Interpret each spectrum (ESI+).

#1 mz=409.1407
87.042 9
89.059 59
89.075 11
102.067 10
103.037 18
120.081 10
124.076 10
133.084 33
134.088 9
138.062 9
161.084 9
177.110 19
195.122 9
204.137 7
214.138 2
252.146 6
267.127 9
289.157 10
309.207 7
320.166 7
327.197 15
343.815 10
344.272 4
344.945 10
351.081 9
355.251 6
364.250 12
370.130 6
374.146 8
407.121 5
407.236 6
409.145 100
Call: Candidate ion formulas, none certain: C20H20F3N2O4+ (77% of fragment height). Fragments with one fitting formula: 89.059 C4H9O2+, 87.042 C4H7O2+. RT 3.3 min.

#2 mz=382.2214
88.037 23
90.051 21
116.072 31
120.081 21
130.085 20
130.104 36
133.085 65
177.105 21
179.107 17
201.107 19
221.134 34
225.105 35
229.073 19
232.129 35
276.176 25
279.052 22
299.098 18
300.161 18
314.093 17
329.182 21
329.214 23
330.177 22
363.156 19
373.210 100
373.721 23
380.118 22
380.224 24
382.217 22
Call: Fragments with one fitting formula: 116.072 C5H10NO2+, 88.037 C3H6NO2+. RT 3.2 min.

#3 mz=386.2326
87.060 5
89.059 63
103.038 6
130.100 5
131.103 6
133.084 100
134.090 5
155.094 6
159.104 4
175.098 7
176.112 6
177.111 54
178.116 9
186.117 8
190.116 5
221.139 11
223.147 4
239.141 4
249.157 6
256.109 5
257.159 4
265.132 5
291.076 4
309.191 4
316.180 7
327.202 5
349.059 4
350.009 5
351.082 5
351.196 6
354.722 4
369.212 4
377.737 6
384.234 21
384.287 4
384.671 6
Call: Fragments with one fitting formula: 103.038 C4H7O3+, 89.059 C4H9O2+. RT 3.2 min.

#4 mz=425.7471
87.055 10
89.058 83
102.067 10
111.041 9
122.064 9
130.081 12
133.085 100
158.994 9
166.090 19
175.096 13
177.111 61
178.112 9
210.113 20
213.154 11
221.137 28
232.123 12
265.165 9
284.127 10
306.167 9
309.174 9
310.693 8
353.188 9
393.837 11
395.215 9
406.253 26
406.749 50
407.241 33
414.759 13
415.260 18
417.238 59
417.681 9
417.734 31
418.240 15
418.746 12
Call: Fragments with one fitting formula: 89.058 C4H9O2+, 87.055 C3H7N2O+. RT 3.2 min.

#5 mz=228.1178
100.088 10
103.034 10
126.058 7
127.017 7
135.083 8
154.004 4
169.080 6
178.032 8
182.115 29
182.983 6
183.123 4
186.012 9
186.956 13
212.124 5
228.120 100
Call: Best ion formula, uncertain: C9H19NNaO4+. Another ion of the same compound would help confirm this. RT 3.2 min.

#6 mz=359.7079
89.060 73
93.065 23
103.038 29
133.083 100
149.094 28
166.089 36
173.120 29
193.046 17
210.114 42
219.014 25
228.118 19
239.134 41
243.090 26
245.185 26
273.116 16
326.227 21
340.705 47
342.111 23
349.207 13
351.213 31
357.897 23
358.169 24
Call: Fragments with one fitting formula: 103.038 C4H7O3+, 89.060 C4H9O2+. RT 3.1 min.

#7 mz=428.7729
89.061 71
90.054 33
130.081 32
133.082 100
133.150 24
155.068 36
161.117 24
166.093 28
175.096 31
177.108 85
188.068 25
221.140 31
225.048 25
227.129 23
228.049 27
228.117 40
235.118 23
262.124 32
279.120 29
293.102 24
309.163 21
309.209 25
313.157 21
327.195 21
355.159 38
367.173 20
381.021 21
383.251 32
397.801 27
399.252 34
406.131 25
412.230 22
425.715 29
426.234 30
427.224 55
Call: Fragments with one fitting formula: 90.054 C3H8NO2+, 89.061 C4H9O2+. RT 3.3 min.

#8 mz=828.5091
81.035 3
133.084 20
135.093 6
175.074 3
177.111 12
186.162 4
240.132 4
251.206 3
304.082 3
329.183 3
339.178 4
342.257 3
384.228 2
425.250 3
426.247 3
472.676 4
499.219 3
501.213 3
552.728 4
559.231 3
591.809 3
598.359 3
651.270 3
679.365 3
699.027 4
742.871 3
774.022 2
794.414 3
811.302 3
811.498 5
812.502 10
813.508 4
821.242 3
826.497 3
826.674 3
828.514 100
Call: Best ion formula, uncertain: C36H78NO19+. This scan alone may not settle the call. RT 3.3 min.

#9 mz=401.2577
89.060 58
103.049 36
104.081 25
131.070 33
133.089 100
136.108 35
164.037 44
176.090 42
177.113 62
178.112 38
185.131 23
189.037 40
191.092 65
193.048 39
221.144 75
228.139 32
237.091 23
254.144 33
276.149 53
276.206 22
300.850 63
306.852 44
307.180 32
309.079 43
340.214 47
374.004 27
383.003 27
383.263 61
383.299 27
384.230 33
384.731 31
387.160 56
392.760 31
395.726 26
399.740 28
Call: Precursor loses NH3 to 384.230. Fragments with one fitting formula: 104.081 C3H10N3O+, 89.060 C4H9O2+. RT 3.2 min.

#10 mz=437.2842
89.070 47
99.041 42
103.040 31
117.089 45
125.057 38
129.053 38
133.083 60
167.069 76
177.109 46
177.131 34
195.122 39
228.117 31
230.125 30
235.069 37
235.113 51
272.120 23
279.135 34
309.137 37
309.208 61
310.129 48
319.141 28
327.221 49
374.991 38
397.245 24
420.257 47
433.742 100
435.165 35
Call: Precursor loses NH3 to 420.257. Fragments with one fitting formula: 89.070 C3H9N2O+. RT 3.3 min.

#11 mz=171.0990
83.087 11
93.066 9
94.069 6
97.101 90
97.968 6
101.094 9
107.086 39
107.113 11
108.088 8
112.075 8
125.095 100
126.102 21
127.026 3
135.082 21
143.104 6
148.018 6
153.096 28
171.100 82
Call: Unassigned. RT 3.1 min.

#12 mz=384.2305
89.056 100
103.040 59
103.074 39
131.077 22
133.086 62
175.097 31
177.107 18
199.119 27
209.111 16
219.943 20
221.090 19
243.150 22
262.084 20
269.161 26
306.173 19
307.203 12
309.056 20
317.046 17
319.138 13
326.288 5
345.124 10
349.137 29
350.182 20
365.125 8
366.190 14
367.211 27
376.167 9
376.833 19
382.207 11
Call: Best ion formula, uncertain: C18H35NNaO6+. Another ion of the same compound would help confirm this. RT 3.2 min.

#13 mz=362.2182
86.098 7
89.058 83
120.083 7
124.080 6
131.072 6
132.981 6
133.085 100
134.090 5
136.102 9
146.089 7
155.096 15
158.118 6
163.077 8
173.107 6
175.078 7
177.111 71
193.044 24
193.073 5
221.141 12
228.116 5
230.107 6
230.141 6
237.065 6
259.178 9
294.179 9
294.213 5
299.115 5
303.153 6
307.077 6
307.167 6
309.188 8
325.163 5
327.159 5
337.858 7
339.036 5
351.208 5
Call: Fragments with one fitting formula: 89.058 C4H9O2+, 86.098 C5H12N+. RT 3.2 min.

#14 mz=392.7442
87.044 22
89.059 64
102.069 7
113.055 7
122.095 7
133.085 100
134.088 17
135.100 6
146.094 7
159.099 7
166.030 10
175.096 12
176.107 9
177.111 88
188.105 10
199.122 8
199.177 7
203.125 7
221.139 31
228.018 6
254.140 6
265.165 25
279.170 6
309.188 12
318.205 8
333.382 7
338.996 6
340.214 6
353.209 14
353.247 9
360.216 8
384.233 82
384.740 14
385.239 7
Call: Fragments with one fitting formula: 135.100 C6H15O3+, 89.059 C4H9O2+, 87.044 C4H7O2+. RT 3.2 min.

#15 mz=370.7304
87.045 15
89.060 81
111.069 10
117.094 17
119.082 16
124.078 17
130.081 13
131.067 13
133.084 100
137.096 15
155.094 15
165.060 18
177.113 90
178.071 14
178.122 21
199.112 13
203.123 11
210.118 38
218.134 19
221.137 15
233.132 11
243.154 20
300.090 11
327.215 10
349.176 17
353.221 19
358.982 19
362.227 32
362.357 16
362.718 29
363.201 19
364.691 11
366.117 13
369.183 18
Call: Fragments with one fitting formula: 89.060 C4H9O2+, 87.045 C4H7O2+. RT 3.2 min.

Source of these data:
Source: Homo sapiens
Mass spectrometer: maXis
Preparation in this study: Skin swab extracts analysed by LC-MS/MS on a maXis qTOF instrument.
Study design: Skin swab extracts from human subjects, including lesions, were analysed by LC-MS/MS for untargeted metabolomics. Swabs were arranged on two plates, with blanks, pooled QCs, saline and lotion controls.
Run details: material: skin swab extract
Data set: skin swabs
Accession: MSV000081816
